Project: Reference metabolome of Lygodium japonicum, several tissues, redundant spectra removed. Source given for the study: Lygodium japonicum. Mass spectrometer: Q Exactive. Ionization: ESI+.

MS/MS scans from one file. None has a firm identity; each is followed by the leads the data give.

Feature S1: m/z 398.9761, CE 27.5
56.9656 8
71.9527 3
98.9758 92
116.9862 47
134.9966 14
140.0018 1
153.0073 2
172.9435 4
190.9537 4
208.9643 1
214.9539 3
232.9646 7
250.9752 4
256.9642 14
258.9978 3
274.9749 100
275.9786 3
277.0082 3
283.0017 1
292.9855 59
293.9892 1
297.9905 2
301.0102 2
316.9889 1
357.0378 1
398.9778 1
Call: Reads as inorganic or metal-containing ion. (p = 0.80)

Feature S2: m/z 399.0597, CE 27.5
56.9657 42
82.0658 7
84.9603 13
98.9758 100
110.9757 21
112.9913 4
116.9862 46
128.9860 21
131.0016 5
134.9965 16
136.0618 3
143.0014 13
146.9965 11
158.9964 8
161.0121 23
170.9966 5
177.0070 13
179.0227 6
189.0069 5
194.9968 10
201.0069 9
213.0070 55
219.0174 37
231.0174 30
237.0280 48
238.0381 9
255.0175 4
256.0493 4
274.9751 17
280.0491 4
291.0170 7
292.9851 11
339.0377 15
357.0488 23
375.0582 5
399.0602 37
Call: Likely calcium adduct ion: CaC15H19O10+. (p = 0.56)

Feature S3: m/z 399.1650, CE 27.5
53.0394 2
55.0188 1
57.0344 7 "C3H5O+"
61.0292 3
69.0344 10 "C4H5O+"
70.0658 1
71.0501 2
73.0292 2
81.0342 5 "C5H5O+"
85.0291 23 "C4H5O2+"
86.0970 1
87.0445 1
91.0398 1
91.0549 1
97.0290 9 "C5H5O2+"
99.0447 3
103.0547 48 "C8H7+"
109.0288 3
117.0549 1
121.0288 1
127.0396 6 "C6H7O3+"
131.0493 100 "C9H7O+"
132.0526 3
133.0655 1
145.0498 3
147.0444 1
148.0520 14 "C9H8O2+•"
161.0602 4
162.0668 1
163.0755 50 "C10H11O2+"
164.0793 1
184.0736 3
201.0915 2
237.1120 2
381.0608 2
399.1626 8 "precursor"
Call: Tentatively COc1cc(C=CCO)ccc1OC(CO)COC1OC(CO)C(O)C(O)C1O or a related isomer (C19H28O10, [M+H-H2O]+). (p = 0.50).
Structure candidates for C19H28O10 [M+H-H2O]+, most likely first: COc1cc(C=CCO)ccc1OC(CO)COC1OC(CO)C(O)C(O)C1O: 0.14; COc1cc(C=CCOC(CO)COC2OC(CO)C(O)C(O)C2O)ccc1O: 0.04; something else: 0.82

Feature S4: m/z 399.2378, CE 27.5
55.0552 20 "C4H7+"
57.0344 37 "C3H5O+"
67.0552 15 "C5H7+"
69.0708 9 "C5H9+"
79.0550 19 "C6H7+"
81.0344 10 "C5H5O+"
81.0706 24 "C6H9+"
91.0548 21 "C7H7+"
93.0706 23 "C7H9+"
95.0500 8 "C6H7O+"
95.0863 12 "C7H11+"
97.0655 15 "C6H9O+"
105.0706 17 "C8H9+"
107.0497 19 "C7H7O+"
107.0860 15 "C8H11+"
109.1019 10 "C8H13+"
119.0859 12 "C9H11+"
121.0651 16 "C8H9O+"
121.1014 10 "C9H13+"
127.0396 9 "C6H7O3+"
131.0859 9 "C10H11+"
133.0649 12 "C9H9O+"
133.1013 9 "C10H13+"
147.0442 11 "C9H7O2+"
147.0808 9 "C10H11O+"
153.0184 56 "C7H5O4+"
245.1383 12 "C12H21O5+ (loss of C9H14O2)"
255.0659 9
259.1545 16 "C13H23O5+ (loss of C8H12O2)"
267.1596 10 "C15H23O4+ (loss of C6H12O3)"
269.0450 10
313.0340 22
345.2061 14 "C21H29O4+ (loss of 3 H2O)"
355.0815 45
381.0971 100
382.1012 11
Call: Ion formula probably C21H35O7+. (p = 0.80)

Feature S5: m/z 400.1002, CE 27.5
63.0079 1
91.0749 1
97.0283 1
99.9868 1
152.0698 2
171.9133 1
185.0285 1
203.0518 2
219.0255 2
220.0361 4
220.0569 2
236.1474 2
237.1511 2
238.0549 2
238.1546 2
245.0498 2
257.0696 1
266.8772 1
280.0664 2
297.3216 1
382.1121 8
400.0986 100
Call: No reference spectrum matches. Formula: undetermined. Neutral losses: C6H12O6 to 220.0361. Fragments with one fitting formula: 97.0283 C5H5O2+.

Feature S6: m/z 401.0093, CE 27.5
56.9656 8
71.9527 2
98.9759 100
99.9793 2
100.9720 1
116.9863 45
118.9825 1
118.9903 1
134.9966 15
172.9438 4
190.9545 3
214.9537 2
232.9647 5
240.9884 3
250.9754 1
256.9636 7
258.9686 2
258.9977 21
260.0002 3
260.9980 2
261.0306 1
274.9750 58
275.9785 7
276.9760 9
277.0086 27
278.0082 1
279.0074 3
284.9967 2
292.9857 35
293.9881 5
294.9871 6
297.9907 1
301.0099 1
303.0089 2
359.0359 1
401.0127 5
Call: Likely calcium adduct ion: CaC13H15NO9S+. (p = 0.72)

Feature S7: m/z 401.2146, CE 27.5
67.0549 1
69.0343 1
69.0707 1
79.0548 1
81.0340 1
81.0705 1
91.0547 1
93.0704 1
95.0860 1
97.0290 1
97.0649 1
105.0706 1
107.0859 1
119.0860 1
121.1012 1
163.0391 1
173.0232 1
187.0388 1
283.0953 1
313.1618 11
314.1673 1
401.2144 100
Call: Likely formula C18H34O8 ([M+Na]+, ion C18H34NaO8+).

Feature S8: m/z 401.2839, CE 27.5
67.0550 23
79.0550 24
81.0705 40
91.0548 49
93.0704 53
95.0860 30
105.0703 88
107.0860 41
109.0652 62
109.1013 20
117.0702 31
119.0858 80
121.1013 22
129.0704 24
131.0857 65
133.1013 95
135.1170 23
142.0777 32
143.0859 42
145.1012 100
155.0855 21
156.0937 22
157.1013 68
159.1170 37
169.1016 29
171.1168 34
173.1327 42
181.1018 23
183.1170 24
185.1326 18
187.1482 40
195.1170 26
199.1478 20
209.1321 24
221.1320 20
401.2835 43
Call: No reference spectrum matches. Formula candidates: C29H37O+ (score 0.90, explains 100%). If C29H37O+: fragment formulas: 209.1321 C16H17+, 199.1478 C15H19+, 195.1170 C15H15+, 187.1482 C14H19+, 185.1326 C14H17+, 183.1170 C14H15+, 181.1018 C14H13+, 173.1327 C13H17+, 171.1168 C13H15+, 169.1016 C13H13+, 159.1170 C12H15+, 157.1013 C12H13+, 155.0855 C12H11+, 145.1012 C11H13+, 143.0859 C11H11+, 135.1170 C10H15+, 133.1013 C10H13+, 131.0857 C10H11+, 129.0704 C10H9+, 121.1013 C9H13+, 119.0858 C9H11+, 117.0702 C9H9+, 109.1013 C8H13+, 109.0652 C7H9O+, 107.0860 C8H11+, 105.0703 C8H9+, 95.0860 C7H11+, 93.0704 C7H9+, 91.0548 C7H7+, 81.0705 C6H9+, 79.0550 C6H7+, 67.0550 C5H7+.

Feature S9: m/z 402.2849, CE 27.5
55.0550 69 "C4H7+"
67.0550 92 "C5H7+"
69.0706 100 "C5H9+"
79.0549 62 "C6H7+"
81.0340 34 "C5H5O+"
81.0706 96 "C6H9+"
83.0863 30 "C6H11+"
85.0659 28 "C5H9O+"
91.0549 74 "C7H7+"
93.0705 56 "C7H9+"
95.0499 35 "C6H7O+"
95.0859 53 "C7H11+"
97.1019 57 "C7H13+"
105.0701 68 "C8H9+"
107.0860 72 "C8H11+"
109.1016 38 "C8H13+"
117.0706 33 "C9H9+"
121.0647 27 "C8H9O+"
121.1006 31 "C9H13+"
125.0962 47 "C8H13O+"
131.0854 25 "C10H11+"
145.1012 28 "C11H13+"
149.0961 30 "C10H13O+"
159.1174 29 "C12H15+"
189.1130 49 "C9H17O4+"
194.1525 31
205.2342 33
241.8360 26
275.1996 36
286.1992 41
373.0936 36
Call: Likely formula C21H36O6 ([M+NH4]+, ion C21H40NO6+). (p = 0.80)

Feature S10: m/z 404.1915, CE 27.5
55.0187 8 "C3H3O+"
67.0550 13 "C5H7+"
69.0344 15 "C4H5O+"
71.0499 9 "C4H7O+"
79.0548 22 "C6H7+"
80.0502 23
81.0343 11 "C5H5O+"
85.0290 13 "C4H5O2+"
91.0547 23 "C7H7+"
95.0497 9 "C6H7O+"
97.0290 11 "C5H5O2+"
97.0654 18 "C6H9O+"
103.0547 22 "C8H7+"
105.0338 22 "C7H5O+"
105.0703 12 "C8H9+"
107.0496 77 "C7H7O+"
117.0703 12 "C9H9+"
119.0498 7 "C8H7O+"
119.0857 10 "C9H11+"
127.0393 6 "C6H7O3+"
131.0495 13 "C9H7O+"
133.0647 8 "C9H9O+"
133.1011 18 "C10H13+"
143.0858 9 "C11H11+"
145.0652 13 "C10H9O+"
147.0441 17 "C9H7O2+"
161.0964 68 "C11H13O+"
171.0808 15 "C12H11O+"
182.0968 6 "C13H12N+"
189.0912 55 "C12H13O2+"
207.1020 8 "C12H15O3+ (loss of C6H15NO6)"
225.1121 12 "C12H17O4+ (loss of C6H13NO5)"
228.1019 100
229.1063 7
242.0895 10
260.0996 10
Call: Ion formula probably C18H30NO9+. (p = 0.63)

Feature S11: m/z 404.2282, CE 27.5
53.0395 10 "C4H5+"
67.0551 8 "C5H7+"
69.0344 37 "C4H5O+"
69.0707 19 "C5H9+"
71.0499 9 "C4H7O+"
79.0549 21 "C6H7+"
81.0342 27 "C5H5O+"
81.0708 11 "C6H9+"
85.0292 11 "C4H5O2+"
91.0549 9 "C7H7+"
97.0291 26 "C5H5O2+"
97.0654 100 "C6H9O+"
98.0686 36
99.0445 11 "C5H7O2+"
105.0703 10 "C8H9+"
107.0496 9 "C7H7O+"
119.0861 24 "C9H11+"
127.0393 12 "C6H7O3+"
133.1018 8 "C10H13+"
135.0445 8 "C8H7O2+"
147.0443 19 "C9H7O2+"
147.1168 22 "C11H15+"
161.0237 14 "C9H5O3+"
162.0272 8
163.0390 43 "C9H7O3+"
164.0425 27
173.0229 23
174.0273 17
207.1385 14 "C13H19O2+ (loss of C6H15NO6)"
215.0709 21 "C13H11O3+ (loss of C6H23NO5)"
216.0735 38
241.0862 11
242.0895 19
259.0976 26
260.1002 76
362.0946 11
Call: Ion formula probably C19H34NO8+. (p = 0.61)

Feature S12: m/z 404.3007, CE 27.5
55.0550 92 "C4H7+"
67.0550 90 "C5H7+"
69.0705 33 "C5H9+"
71.0497 30 "C4H7O+"
79.0549 100 "C6H7+"
80.0582 28
81.0706 99 "C6H9+"
83.0861 57 "C6H11+"
87.0445 43 "C4H7O2+"
91.0546 50 "C7H7+"
92.0580 33
93.0706 68 "C7H9+"
97.0657 36 "C6H9O+"
97.1019 66 "C7H13+"
105.0702 37 "C8H9+"
107.0860 54 "C8H11+"
109.1009 24 "C8H13+"
116.9783 29
117.0703 46 "C9H9+"
119.0854 58 "C9H11+"
125.0963 59 "C8H13O+"
129.0701 32 "C10H9+"
131.0856 32 "C10H11+"
135.0806 33 "C9H11O+"
145.1019 30 "C11H13+"
147.0817 32 "C10H11O+"
157.1013 31 "C12H13+"
174.8969 30
189.1117 39 "C9H17O4+"
308.0401 28
368.2317 72
386.2393 79
Call: Likely formula C21H38O6 ([M+NH4]+, ion C21H42NO6+). (p = 0.79)

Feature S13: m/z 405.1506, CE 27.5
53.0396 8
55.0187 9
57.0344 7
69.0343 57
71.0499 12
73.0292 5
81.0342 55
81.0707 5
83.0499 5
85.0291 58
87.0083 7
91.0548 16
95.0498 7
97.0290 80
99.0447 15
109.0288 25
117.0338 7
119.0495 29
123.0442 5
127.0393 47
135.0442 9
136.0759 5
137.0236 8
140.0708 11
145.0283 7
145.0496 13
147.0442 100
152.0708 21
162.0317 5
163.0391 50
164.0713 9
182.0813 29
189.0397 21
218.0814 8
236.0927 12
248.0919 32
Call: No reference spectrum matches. Formula candidates: C16H25N2O10+ (score 0.74, explains 87%). The first would be C16H24N2O10 as [M+H]+. If C16H25N2O10+: peaks explained: 248.0919 C13H14NO4+, 236.0927 C12H14NO4+, 218.0814 C12H12NO3+, 189.0397 C7H9O6+, 182.0813 C9H12NO3+, 164.0713 C9H10NO2+, 163.0391 C9H7O3+, 152.0708 C8H10NO2+, 147.0442 C9H7O2+, 145.0496 C6H9O4+, 145.0283 C9H5O2+, 140.0708 C7H10NO2+, 137.0236 C7H5O3+, 136.0759 C8H10NO+, 135.0442 C8H7O2+, 127.0393 C6H7O3+, 123.0442 C7H7O2+, 119.0495 C8H7O+, 117.0338 C8H5O+, 109.0288 C6H5O2+, 99.0447 C5H7O2+, 97.0290 C5H5O2+, 95.0498 C6H7O+, 91.0548 C7H7+, 87.0083 C3H3O3+, 85.0291 C4H5O2+, 83.0499 C5H7O+, 81.0707 C6H9+, 81.0342 C5H5O+, 73.0292 C3H5O2+, 71.0499 C4H7O+, 69.0343 C4H5O+, 57.0344 C3H5O+, 55.0187 C3H3O+, 53.0396 C4H5+.

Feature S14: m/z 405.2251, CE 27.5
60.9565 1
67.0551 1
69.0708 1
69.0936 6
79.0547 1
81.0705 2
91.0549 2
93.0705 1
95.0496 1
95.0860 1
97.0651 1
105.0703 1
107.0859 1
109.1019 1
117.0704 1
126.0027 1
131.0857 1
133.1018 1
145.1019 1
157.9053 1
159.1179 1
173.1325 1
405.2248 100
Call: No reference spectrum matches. Formula: undetermined. Fragments with one fitting formula: 173.1325 C13H17+, 145.1019 C11H13+, 133.1018 C10H13+, 131.0857 C10H11+, 117.0704 C9H9+, 109.1019 C8H13+, 107.0859 C8H11+, 105.0703 C8H9+, 97.0651 C6H9O+, 95.0860 C7H11+, 95.0496 C6H7O+, 93.0705 C7H9+, 91.0549 C7H7+, 81.0705 C6H9+, 79.0547 C6H7+. Commonly read as 91.0549 (benzyl or tropylium), though other structures fit.

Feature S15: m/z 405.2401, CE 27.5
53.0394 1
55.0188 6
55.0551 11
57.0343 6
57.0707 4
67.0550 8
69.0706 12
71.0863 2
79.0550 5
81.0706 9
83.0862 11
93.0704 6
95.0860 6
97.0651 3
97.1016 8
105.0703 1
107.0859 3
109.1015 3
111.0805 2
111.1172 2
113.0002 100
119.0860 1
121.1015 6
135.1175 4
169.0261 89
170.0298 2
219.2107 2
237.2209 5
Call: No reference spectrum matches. Formula candidates: C20H38O6P+ (score 0.32, explains 75%). Fragments with one fitting formula: 121.1015 C9H13+, 97.1016 C7H13+, 95.0860 C7H11+, 93.0704 C7H9+, 83.0862 C6H11+, 81.0706 C6H9+, 67.0550 C5H7+.

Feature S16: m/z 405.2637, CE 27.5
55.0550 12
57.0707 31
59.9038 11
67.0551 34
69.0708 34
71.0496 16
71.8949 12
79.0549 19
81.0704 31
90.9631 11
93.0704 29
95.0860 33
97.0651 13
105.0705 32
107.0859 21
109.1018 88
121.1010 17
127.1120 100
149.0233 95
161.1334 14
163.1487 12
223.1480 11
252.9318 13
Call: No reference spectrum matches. Formula candidates: C24H37O5+ (score 0.77, explains 74%). The first would be C24H36O5 as [M+H]+. If C24H37O5+: peaks explained: 163.1487 C12H19+, 161.1334 C12H17+, 149.0233 C8H5O3+, 127.1120 C8H15O+, 121.1010 C9H13+, 109.1018 C8H13+, 107.0859 C8H11+, 105.0705 C8H9+, 97.0651 C6H9O+, 95.0860 C7H11+, 93.0704 C7H9+, 81.0704 C6H9+, 79.0549 C6H7+, 71.0496 C4H7O+, 69.0708 C5H9+, 67.0551 C5H7+, 57.0707 C4H9+, 55.0550 C4H7+.
